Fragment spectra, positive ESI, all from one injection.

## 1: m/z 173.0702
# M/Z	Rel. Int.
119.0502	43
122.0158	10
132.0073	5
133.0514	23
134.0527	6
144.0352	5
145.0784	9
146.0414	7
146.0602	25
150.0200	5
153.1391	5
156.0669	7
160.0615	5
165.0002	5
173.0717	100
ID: Losses from the precursor: HCN to 146.0602. Fragments: 146.0602 C9H8NO+, 119.0502 C8H7O+. Ion C10H9N2O+, likely [M+H]+ of C10H8N2O; structure open. Observed at 2.9 min.

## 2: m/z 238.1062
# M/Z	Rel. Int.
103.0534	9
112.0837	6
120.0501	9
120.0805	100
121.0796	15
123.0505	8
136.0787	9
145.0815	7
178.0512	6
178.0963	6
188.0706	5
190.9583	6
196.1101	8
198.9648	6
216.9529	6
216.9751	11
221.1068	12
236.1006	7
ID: Fragments: 120.0805 C8H10N+, 103.0534 C8H7+. Best ion formula, uncertain: C12H16NO4+. Observed at 3.1 min.
Ranked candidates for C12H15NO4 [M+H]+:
  N-lactoyl-phenylalanine, CC(O)C(=O)NC(Cc1ccccc1)C(=O)O 0.24
  something else 0.76

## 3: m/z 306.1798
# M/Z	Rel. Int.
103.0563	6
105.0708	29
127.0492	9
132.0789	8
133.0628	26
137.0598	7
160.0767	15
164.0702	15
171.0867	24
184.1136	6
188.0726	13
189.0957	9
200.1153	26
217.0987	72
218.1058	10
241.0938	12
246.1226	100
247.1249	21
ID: Ion C16H24N3O3+, likely [M+H]+ of C16H23N3O3; structure open. A better scan would help confirm this. Observed at 3.3 min.

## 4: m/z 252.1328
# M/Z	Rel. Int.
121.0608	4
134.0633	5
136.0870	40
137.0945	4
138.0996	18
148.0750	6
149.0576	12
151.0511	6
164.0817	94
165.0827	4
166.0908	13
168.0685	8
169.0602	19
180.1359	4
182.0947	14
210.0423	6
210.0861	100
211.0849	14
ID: Losses from the precursor: C3H6 to 210.0861. Tentative formulas, best first: C12H18N3O3+ 0.44. Observed at 3.9 min.

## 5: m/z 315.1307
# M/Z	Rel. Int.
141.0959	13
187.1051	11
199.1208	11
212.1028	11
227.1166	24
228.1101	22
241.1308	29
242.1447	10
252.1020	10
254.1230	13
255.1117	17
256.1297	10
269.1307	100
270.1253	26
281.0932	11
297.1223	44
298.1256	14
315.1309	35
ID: Losses from the precursor: C2H2O3 to 241.1308. Ion formula C17H19N2O4+; adduct and structure open. A better scan would help confirm this. Observed at 3.1 min.

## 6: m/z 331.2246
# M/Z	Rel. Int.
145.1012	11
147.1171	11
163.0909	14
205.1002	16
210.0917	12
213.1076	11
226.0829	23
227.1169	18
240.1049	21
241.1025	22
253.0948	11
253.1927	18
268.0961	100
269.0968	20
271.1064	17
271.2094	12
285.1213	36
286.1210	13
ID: Best ion formula, uncertain: C21H31O3+. A better scan would help confirm this. Much of the strong signal is not assigned to this ion. Observed at 3.7 min.

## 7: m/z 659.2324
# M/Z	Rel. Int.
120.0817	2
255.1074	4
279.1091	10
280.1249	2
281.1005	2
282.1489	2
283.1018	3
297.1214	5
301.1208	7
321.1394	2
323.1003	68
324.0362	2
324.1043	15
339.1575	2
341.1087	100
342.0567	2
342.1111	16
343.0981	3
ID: Best ion formula, uncertain: C32H36N4NaO10+. Observed at 3.4 min.

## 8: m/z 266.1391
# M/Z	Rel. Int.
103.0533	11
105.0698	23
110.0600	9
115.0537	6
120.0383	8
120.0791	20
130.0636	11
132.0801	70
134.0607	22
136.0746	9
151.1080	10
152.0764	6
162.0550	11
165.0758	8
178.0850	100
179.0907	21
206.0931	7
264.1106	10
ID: Assigned ions: 178.0850 C10H12NO2+, 132.0801 C9H10N+. Best ion formula, uncertain: C14H20NO4+. Observed at 2.9 min.

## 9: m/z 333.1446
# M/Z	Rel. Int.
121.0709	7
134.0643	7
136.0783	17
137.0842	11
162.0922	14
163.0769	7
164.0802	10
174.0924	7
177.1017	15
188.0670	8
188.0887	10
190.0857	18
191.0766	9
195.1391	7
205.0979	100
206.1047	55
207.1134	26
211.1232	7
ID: Best ion formula, uncertain: C17H21N2O5+. Another ion of the same compound would help confirm this. Observed at 3.9 min.

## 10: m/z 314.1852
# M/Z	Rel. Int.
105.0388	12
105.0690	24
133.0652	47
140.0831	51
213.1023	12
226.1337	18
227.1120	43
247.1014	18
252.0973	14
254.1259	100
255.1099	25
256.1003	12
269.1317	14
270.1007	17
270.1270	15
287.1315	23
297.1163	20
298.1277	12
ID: Losses from the precursor: C3H9N to 255.1099. Fragments: 254.1259 C15H16N3O+, 133.0652 C9H9O+. Best ion formula, uncertain: C18H24N3O2+. Observed at 4.0 min.

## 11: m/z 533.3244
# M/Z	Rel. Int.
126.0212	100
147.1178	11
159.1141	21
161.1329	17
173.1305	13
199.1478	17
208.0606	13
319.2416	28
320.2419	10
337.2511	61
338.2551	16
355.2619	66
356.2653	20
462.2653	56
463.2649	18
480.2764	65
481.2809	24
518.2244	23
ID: Assigned ions: 480.2764 C26H42NO5S+, 462.2653 C26H40NO4S+, 355.2619 C24H35O2+, 126.0212 C2H8NO3S+. [M+NH4]+ of C26H45NO7S; probably taurohyocholic acid, CC(CCC(=O)NCCS(=O)(=O)O)C1CCC2C3C(O)C(O)C4CC(O)CCC4(C)C3CCC12C or a near isomer. Likely class: Steroids and steroid derivatives. Observed at 4.1 min.
Ranked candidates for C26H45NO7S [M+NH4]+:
  taurohyocholic acid, CC(CCC(=O)NCCS(=O)(=O)O)C1CCC2C3C(O)C(O)C4CC(O)CCC4(C)C3CCC12C 0.18
  CC(CCC(=O)NCCS(=O)(=O)O)C1CCC2C3(O)CCC4CC(O)CCC4(C)C3CC(O)C12C 0.06
  something else 0.76

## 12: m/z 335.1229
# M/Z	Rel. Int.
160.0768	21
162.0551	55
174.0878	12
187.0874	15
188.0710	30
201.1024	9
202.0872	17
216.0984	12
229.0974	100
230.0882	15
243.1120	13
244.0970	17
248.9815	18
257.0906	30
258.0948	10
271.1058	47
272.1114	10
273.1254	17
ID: Losses from the precursor: CH2O2 + H2O to 271.1058. Peaks explained: 271.1058 C15H15N2O3+, 229.0974 C13H13N2O2+, 188.0710 C11H10NO2+, 162.0551 C9H8NO2+. Best ion formula, uncertain: C16H19N2O6+. Observed at 3.5 min.

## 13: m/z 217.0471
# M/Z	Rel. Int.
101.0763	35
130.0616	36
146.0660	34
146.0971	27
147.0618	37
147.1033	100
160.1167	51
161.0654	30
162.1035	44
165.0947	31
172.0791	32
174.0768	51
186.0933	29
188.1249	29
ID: Ion formula C10H10NaO4+; adduct and structure open. Another ion of the same compound would help confirm this. Much of the strong signal is not assigned to this ion. Observed at 4.0 min.

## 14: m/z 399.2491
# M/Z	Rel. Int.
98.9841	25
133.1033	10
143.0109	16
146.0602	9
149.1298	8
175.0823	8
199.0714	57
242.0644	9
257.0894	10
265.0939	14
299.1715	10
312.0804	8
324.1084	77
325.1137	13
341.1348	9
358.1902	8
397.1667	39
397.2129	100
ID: Fragment formulas: 199.0714 C6H16O5P+, 143.0109 C2H8O5P+, 98.9841 H4O4P+. Best ion formula, uncertain: C18H40O7P+. Much of the strong signal is not assigned to this ion. Observed at 4.3 min.

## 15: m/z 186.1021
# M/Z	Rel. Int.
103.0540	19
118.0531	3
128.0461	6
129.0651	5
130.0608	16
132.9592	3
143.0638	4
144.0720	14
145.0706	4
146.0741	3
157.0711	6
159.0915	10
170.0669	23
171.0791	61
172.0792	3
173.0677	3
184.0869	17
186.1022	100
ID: Losses from the precursor: HCN to 159.0915. Best ion formula, uncertain: C11H12N3+. Another ion of the same compound would help confirm this. Observed at 3.7 min.

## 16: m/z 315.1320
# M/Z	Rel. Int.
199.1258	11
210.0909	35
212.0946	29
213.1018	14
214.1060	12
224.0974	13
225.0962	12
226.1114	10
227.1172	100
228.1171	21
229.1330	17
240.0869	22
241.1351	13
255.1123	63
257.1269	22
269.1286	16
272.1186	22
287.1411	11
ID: Losses from the precursor: C2H4O2 to 255.1123, C3H2O3 to 229.1330. Peaks explained: 255.1123 C15H15N2O2+, 227.1172 C14H15N2O+, 210.0909 C14H12NO+. Ion C17H19N2O4+, likely [M+H]+ of C17H18N2O4; structure open. Observed at 3.8 min.

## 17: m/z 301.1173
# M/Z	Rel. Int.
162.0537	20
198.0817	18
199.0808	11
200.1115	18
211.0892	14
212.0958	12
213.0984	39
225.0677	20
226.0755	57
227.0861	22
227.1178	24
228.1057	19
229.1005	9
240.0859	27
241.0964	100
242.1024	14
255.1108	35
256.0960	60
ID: Losses from the precursor: CH3NO to 256.0960, CH2O2 to 255.1108, C2H4O2 to 241.0964, C2H2O3 to 227.1178. Fragments: 256.0960 C15H14NO3+, 255.1108 C15H15N2O2+, 241.0964 C14H13N2O2+, 227.1178 C14H15N2O+, 162.0537 C9H8NO2+. Ion C16H17N2O4+, likely [M+H]+ of C16H16N2O4; structure open. Observed at 3.3 min.

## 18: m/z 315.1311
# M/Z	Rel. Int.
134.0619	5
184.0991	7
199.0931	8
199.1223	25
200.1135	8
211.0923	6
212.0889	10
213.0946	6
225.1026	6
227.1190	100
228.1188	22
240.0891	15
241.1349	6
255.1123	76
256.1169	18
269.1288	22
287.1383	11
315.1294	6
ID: Peaks explained: 287.1383 C16H19N2O3+, 269.1288 C16H17N2O2+, 255.1123 C15H15N2O2+, 227.1190 C14H15N2O+, 225.1026 C14H13N2O+, 199.1223 C13H15N2+. Ion C17H19N2O4+, likely [M+H]+ of C17H18N2O4; structure open. Observed at 4.4 min.

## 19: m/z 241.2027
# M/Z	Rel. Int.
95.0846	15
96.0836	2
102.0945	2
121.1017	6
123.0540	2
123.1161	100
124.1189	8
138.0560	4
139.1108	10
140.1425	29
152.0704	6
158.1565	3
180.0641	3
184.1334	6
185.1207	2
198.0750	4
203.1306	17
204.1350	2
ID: Low-mass fragments fit 140.1425 C9H18N+. Tentative formulas, best first: C12H25N4O+ 0.09. Observed at 3.9 min.

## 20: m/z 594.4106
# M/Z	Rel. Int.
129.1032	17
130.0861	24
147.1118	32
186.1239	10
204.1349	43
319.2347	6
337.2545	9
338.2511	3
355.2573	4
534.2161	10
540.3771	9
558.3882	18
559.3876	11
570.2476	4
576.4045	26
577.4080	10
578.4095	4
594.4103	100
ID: Losses from the precursor: 2 H2O to 558.3882, 3 H2O to 540.3771. Peaks explained: 147.1118 C6H15N2O2+, 130.0861 C6H12NO2+. [M+H]+ of C32H55N3O7; a weak lead is CC(CCC(=O)NCC(=O)NC(CCCCN)C(=O)O)C1CCC2C3C(O)CC4CC(O)CCC4(C)C3CC(O)C12C or something close to it. Likely class: Steroids and steroid derivatives. Observed at 3.9 min.
Ranked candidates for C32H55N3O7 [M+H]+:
  CC(CCC(=O)NCC(=O)NC(CCCCN)C(=O)O)C1CCC2C3C(O)CC4CC(O)CCC4(C)C3CC(O)C12C 0.53
  CC(CCC(=O)NCC(=O)NCCCCC(N)C(=O)O)C1CCC2C3C(O)CC4CC(O)CCC4(C)C3CC(O)C12C 0.15
  something else 0.32

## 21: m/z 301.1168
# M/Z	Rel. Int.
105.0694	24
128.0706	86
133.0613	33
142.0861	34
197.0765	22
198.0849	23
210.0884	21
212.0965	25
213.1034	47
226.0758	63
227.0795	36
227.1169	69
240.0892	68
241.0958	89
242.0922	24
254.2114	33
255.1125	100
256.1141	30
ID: Losses from the precursor: CH2O2 to 255.1125, C2H4O2 to 241.0958, C2H2O3 to 227.1169. Assigned ions: 255.1125 C15H15N2O2+, 241.0958 C14H13N2O2+, 128.0706 C6H10NO2+. Ion C16H17N2O4+, likely [M+H]+ of C16H16N2O4; structure open. Observed at 4.2 min.

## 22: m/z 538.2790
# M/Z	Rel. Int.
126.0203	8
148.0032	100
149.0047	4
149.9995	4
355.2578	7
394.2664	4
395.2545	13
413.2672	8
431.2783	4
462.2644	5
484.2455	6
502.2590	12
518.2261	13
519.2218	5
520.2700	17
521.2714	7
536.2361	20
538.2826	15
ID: Losses from the precursor: H2O to 520.2700, 2 H2O to 502.2590. Fragment formulas: 520.2700 C26H43NNaO6S+, 355.2578 C22H36NaO2+, 126.0203 C2H8NO3S+. Ion C26H45NNaO7S+, likely [M+Na]+ of C26H45NO7S; structure open. Likely class: Steroids and steroid derivatives. Observed at 4.1 min.
Ranked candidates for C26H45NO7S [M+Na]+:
  taurohyocholic acid, CC(CCC(=O)NCCS(=O)(=O)O)C1CCC2C3C(O)C(O)C4CC(O)CCC4(C)C3CCC12C 0.30
  CC(CCC(=O)NCCS(=O)(=O)O)C1CCC2C3C(O)CC4CC(O)CCC4(C)C3C(O)CC12C 0.04
  CC(CCC(=O)NCCS(=O)(=O)O)C1CCC2C3CC(O)C4CC(O)CCC4(C)C3CC(O)C12C 0.04
  something else 0.62

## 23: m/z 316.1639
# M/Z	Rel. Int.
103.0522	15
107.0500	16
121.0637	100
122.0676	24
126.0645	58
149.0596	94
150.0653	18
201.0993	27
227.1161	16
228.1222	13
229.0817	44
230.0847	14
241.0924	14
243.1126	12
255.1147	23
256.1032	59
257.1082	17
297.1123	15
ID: Best ion formula, uncertain: C17H22N3O3+. A better scan would help confirm this. Observed at 3.3 min.

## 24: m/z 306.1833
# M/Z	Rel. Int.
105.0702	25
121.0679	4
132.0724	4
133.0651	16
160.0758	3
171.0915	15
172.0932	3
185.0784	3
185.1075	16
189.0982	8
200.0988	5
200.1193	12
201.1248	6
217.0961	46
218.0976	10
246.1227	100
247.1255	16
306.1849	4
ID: Best ion formula, uncertain: C16H24N3O3+. A better scan would help confirm this. Observed at 3.6 min.

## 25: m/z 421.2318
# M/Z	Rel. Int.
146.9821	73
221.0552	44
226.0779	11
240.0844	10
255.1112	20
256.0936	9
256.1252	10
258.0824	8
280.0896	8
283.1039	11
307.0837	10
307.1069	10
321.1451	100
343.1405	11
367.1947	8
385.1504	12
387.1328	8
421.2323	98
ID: Tentatively Tri(butoxyethyl)phosphate, CCCCOCCOP(=O)(OCCOCCCC)OCCOCCCC (C18H39O7P, [M+Na]+). Observed at 3.9 min.
Ranked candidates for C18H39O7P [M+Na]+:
  Tri(butoxyethyl)phosphate, CCCCOCCOP(=O)(OCCOCCCC)OCCOCCCC 0.62
  something else 0.38

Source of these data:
Source given for the study: animalia
Acquired on: maXis
Preparation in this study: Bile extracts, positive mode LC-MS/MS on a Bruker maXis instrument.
Material: bile
Method: positive mode LC-MS/MS, maXis
Dataset: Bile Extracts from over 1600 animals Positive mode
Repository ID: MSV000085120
